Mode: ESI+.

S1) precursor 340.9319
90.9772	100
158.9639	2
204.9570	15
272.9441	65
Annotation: Reads as inorganic or metal-containing ion. Retention 46 s.

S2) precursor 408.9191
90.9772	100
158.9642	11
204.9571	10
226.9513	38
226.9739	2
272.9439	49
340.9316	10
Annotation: Reads as inorganic or metal-containing ion. Retention 46 s.

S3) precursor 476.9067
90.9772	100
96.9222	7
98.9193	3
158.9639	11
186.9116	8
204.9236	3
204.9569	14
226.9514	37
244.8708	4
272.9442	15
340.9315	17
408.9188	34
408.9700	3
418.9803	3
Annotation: Reads as inorganic or metal-containing ion. Retention 46 s.

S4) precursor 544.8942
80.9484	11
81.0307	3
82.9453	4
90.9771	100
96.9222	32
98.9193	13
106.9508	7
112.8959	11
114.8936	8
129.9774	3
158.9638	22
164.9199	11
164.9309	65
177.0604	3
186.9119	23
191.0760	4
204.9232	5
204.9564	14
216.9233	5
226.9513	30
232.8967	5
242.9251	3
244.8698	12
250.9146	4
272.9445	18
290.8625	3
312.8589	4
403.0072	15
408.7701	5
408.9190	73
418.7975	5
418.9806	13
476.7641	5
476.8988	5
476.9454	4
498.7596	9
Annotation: Reads as inorganic or metal-containing ion. Retention 46 s.

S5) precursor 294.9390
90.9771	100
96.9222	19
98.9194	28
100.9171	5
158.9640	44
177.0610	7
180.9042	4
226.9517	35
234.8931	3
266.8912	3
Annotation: Reads as inorganic or metal-containing ion. Retention 47 s.

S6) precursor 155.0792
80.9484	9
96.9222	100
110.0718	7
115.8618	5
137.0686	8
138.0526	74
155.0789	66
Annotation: Mass differences fit NH3 to 138.0526. Fragment formulas: 138.0526 C5H9NNaO2+, 137.0686 C5H10N2NaO+. Ion formula probably C5H12N2NaO2+. Retention 47 s.

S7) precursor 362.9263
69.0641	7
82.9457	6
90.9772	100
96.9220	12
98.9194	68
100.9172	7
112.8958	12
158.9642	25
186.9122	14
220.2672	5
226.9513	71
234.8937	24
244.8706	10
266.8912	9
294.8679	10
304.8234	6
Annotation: Reads as inorganic or metal-containing ion. A better scan would help confirm this. Retention 47 s.

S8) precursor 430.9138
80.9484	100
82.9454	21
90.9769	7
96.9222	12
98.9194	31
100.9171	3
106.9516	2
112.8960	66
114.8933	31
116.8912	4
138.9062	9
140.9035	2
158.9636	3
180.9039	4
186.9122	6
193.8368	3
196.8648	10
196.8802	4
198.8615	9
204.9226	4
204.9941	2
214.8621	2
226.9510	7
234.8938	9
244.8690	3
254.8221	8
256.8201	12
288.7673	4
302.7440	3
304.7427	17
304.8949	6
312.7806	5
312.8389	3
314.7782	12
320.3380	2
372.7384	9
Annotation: Reads as inorganic or metal-containing ion. Retention 48 s.

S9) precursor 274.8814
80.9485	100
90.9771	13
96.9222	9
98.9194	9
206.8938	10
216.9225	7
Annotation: Reads as inorganic or metal-containing ion. Retention 48 s.

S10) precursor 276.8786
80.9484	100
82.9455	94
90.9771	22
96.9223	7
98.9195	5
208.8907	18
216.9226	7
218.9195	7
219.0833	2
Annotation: Reads as inorganic or metal-containing ion. Retention 49 s.

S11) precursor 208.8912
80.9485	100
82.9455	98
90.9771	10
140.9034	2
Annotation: Reads as inorganic or metal-containing ion. Retention 49 s.

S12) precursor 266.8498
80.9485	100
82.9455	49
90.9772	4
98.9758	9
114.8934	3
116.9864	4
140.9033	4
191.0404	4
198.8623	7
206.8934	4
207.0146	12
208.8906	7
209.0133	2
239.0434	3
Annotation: Reads as inorganic or metal-containing ion. Retention 49 s.

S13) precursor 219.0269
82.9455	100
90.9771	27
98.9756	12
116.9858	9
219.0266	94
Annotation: Reads as inorganic or metal-containing ion. Retention 50 s.

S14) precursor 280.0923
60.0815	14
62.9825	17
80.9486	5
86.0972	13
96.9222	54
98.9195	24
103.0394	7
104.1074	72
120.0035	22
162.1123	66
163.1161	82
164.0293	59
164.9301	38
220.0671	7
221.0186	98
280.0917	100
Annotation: Mass differences fit C3H9N to 221.0186. Fragments with one fitting formula: 103.0394 C4H7O3+, 86.0972 C5H12N+. No formula scored well. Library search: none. Retention 51 s.

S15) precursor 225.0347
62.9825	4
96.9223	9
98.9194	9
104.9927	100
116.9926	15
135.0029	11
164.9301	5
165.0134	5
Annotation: Formula candidates: C7H14O4PS+ (score 0.12, explains 54%). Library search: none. Retention 51 s.

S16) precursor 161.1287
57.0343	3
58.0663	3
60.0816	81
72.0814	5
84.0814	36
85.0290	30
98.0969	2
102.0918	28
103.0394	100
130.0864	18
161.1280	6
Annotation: Mass differences fit CH5N to 130.0864. Fragment formulas: 102.0918 C5H12NO+, 85.0290 C4H5O2+, 84.0814 C5H10N+, 60.0816 C3H10N+. Ion formula probably C7H17N2O2+. Retention 51 s.

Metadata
Source: Homo sapiens
Study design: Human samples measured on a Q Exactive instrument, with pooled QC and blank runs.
Method: Q Exactive
Dataset: data grenoble-08-06-2020-blabla
